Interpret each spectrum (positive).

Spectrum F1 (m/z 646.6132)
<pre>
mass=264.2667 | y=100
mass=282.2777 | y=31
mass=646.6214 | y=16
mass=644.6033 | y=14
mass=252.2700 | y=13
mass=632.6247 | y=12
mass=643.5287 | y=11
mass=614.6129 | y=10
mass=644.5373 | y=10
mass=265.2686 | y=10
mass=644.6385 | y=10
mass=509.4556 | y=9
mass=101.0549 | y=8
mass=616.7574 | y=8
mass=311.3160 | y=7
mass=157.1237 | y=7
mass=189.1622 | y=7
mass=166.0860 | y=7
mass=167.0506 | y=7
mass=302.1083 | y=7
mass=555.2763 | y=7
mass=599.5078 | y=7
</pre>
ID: Tentative composition C42H80NO3+. RT = 777 s

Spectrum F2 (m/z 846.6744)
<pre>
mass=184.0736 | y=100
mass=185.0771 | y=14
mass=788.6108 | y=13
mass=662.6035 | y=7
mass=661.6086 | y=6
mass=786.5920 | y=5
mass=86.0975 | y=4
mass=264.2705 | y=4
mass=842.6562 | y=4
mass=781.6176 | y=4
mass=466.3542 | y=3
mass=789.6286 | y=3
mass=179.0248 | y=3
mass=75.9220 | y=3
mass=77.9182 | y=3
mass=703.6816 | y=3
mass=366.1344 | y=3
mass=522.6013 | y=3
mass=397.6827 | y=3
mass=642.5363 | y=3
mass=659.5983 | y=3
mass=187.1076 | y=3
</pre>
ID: Tentative composition C51H93NO6P+. RT = 792 s.
Assigned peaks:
- 86.0975 C5H12N+
- 788.6108 C48H85O6P+•

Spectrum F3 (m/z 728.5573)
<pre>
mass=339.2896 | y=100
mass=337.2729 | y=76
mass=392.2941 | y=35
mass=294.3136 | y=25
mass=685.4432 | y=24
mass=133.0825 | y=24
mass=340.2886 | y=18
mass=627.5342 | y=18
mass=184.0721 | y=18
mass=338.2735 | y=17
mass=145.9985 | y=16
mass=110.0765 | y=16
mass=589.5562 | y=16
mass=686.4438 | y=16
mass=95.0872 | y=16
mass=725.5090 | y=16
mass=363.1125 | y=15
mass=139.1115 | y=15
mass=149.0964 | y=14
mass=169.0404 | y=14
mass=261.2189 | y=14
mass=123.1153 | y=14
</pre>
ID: Tentative composition C41H79NO7P+. RT = 773 s

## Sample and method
Organism or sample type: Homo sapiens sputum microbiota with fermented food microbes
Acquired on: maXis
Treatment: co-culture with fermented food FF5
Material: cystic fibrosis sputum
Data set: CF Sputum vs. Food
